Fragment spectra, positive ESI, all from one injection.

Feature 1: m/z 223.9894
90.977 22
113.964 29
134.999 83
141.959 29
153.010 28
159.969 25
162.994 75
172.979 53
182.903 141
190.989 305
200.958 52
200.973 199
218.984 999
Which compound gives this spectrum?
Reads as inorganic or metal-containing ion. tR 0.6 min.

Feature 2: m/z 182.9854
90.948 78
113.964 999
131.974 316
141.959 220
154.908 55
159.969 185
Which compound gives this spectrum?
Reads as inorganic or metal-containing ion. tR 0.6 min.

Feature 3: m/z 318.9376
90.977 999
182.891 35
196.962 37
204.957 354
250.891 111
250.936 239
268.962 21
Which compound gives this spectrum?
Reads as inorganic or metal-containing ion. tR 0.6 min.

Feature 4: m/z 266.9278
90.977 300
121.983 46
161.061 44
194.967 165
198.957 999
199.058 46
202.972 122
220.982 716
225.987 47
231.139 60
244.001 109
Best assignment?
Reads as inorganic or metal-containing ion. tR 0.6 min.

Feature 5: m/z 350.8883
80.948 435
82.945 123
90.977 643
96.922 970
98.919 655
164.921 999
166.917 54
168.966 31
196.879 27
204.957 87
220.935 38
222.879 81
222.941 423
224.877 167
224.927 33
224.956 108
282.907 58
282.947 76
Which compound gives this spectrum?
Reads as inorganic or metal-containing ion. tR 0.6 min.

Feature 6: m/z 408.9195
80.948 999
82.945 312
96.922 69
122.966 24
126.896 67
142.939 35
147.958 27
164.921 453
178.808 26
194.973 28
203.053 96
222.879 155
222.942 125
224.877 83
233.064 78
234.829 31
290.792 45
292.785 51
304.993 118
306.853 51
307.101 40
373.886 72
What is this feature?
Reads as inorganic or metal-containing ion. tR 0.6 min.

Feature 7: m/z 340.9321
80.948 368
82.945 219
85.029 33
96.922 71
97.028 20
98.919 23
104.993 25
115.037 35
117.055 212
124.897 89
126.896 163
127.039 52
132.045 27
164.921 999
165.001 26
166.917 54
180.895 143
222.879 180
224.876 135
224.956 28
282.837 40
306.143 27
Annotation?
Reads as inorganic or metal-containing ion. tR 0.6 min.

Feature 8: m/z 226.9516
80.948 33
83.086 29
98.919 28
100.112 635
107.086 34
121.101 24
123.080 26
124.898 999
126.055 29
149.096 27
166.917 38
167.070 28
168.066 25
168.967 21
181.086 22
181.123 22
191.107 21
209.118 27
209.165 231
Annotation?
Probably not a sample metabolite as such: salt cluster ion, C3H3O6Na4+. A better scan would help confirm this. tR 0.6 min.

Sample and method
Source given for the study: environmental samples
Mass spectrometer: Q Exactive
Study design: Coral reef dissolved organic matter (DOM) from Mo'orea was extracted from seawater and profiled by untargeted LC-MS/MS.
Material: seawater DOM (PPL extract)
Method: Q Exactive LC-MS/MS, PPL extract
Setting: coral reef, Mo'orea
Data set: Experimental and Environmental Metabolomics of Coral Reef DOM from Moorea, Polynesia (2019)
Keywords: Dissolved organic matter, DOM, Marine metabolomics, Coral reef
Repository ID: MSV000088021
